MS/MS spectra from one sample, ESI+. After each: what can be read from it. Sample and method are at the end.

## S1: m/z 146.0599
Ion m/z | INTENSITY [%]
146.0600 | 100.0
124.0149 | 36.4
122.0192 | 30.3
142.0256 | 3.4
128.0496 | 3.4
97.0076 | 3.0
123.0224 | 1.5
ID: The ion is C9H8NO+. Observed at 1.0 min.

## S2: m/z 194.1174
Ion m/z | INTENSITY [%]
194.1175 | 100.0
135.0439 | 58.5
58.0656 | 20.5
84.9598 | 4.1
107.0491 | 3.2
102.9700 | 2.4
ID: [M]+ of C11H16NO2; best candidate, uncertain: (4-carboxyphenyl)methyl-trimethylazanium, C[N+](C)(C)Cc1ccc(C(=O)O)cc1. Confidence 0.58. Observed at 1.6 min.
Peak assignments: 194.1175 = C11H16NO2+ (precursor) | 135.0439 = C8H7O2+ loss of C3H9N | 107.0491 = C7H7O+ loss of C4H9NO | 58.0656 = C3H8N+ loss of C8H8O2
Candidates for C11H16NO2 [M]+, with the chance of each: (4-carboxyphenyl)methyl-trimethylazanium, C[N+](C)(C)Cc1ccc(C(=O)O)cc1 0.58 | (3-carboxyphenyl)methyl-trimethylazanium, C[N+](C)(C)Cc1cccc(C(=O)O)c1 0.06 | not listed 0.36

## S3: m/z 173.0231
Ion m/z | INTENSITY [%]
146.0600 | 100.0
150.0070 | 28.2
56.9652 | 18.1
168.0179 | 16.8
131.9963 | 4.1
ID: Reads as calcium adduct ion (CaC4H9N2O3+). Confidence 0.72. Observed at 1.4 min.

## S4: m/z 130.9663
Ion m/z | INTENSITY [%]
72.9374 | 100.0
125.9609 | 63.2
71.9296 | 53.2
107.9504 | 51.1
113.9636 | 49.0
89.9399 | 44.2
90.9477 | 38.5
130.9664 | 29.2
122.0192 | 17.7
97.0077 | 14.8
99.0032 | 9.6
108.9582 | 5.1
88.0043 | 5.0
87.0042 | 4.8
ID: Likely inorganic or metal-containing ion. Confidence 0.80. Observed at 1.1 min.

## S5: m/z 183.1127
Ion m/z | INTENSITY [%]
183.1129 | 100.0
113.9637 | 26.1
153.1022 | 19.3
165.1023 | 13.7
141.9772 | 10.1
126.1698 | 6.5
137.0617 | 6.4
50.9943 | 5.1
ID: Best ion formula, uncertain: C9H15N2O2+. Observed at 1.2 min.

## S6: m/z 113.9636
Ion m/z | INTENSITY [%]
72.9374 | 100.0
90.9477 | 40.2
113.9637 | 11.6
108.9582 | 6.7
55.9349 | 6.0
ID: Likely inorganic or metal-containing ion. Confidence 0.80. Observed at 1.2 min.

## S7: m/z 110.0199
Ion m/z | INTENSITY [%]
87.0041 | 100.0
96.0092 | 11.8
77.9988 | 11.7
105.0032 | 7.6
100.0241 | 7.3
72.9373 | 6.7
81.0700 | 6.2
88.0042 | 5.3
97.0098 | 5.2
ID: Reads as magnesium adduct ion (MgC2H4N3O+). A better scan would help confirm this. Confidence 0.89. Observed at 1.2 min.

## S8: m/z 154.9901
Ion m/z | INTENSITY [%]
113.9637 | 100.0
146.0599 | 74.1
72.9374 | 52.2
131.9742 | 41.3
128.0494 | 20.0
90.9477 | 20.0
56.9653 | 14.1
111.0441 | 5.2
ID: Likely inorganic or metal-containing ion. Confidence 0.80. Observed at 1.1 min.

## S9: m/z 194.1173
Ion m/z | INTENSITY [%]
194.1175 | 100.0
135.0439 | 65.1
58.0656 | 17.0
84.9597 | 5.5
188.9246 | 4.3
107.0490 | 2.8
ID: [M]+ of C11H16NO2; best candidate, uncertain: (4-carboxyphenyl)methyl-trimethylazanium, C[N+](C)(C)Cc1ccc(C(=O)O)cc1. Confidence 0.57. Observed at 1.1 min.
Peak assignments: 194.1175 = C11H16NO2+ (precursor) | 135.0439 = C8H7O2+ loss of C3H9N | 107.0490 = C7H7O+ loss of C4H9NO | 58.0656 = C3H8N+ loss of C8H8O2
Candidates for C11H16NO2 [M]+, with the chance of each: (4-carboxyphenyl)methyl-trimethylazanium, C[N+](C)(C)Cc1ccc(C(=O)O)cc1 0.57 | (3-carboxyphenyl)methyl-trimethylazanium, C[N+](C)(C)Cc1cccc(C(=O)O)c1 0.06 | not listed 0.37

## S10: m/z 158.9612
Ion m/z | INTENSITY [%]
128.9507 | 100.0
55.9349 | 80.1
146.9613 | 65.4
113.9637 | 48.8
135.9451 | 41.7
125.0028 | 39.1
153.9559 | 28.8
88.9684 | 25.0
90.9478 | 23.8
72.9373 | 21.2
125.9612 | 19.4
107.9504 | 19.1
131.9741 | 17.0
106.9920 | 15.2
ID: Likely inorganic or metal-containing ion. Confidence 0.80. Observed at 1.1 min.

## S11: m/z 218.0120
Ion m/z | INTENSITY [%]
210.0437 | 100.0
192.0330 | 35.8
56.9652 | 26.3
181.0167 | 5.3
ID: Reads as calcium adduct ion (CaC9H8NO3+). Confidence 0.92. Observed at 1.4 min.

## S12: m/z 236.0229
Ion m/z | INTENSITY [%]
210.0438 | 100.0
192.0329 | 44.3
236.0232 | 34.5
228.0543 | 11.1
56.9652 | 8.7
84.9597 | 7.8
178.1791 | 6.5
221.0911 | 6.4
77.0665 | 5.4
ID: Reads as calcium adduct ion (CaC9H10NO4+). Confidence 0.58. Observed at 1.3 min.

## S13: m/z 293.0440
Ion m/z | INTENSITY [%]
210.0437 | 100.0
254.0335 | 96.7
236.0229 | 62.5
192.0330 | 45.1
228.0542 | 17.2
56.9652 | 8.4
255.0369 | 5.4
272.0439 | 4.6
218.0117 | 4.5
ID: Reads as calcium adduct ion (CaC11H13N2O5+). Confidence 0.75. Observed at 1.4 min.

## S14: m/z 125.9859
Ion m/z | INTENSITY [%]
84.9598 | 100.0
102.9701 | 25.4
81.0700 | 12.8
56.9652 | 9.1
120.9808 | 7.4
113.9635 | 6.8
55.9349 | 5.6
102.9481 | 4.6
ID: Reads as calcium adduct ion (CaC3H4NO2+). Confidence 0.65. Observed at 1.5 min.

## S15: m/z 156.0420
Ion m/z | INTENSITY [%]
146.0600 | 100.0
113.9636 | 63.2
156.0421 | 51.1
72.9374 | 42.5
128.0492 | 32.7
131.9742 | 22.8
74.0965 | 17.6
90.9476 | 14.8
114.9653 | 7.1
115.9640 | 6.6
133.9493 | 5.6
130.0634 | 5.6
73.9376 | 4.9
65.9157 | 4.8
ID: Best ion formula, uncertain: C8H7NNaO+. This ion alone may not settle the call. Much of the strong signal is not assigned to this ion. Observed at 1.2 min.

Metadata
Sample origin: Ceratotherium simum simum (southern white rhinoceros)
Acquired on: Q Exactive
Latitude and longitude as deposited: 32.88 N, 117.23 W
Extract: methanol-water (1:1)
Health: healthy
Sex: female
Setting: zoo
Method: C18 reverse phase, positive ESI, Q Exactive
Material: feces
Dataset: SD Zoo - Rhino fecal samples 2019
Repository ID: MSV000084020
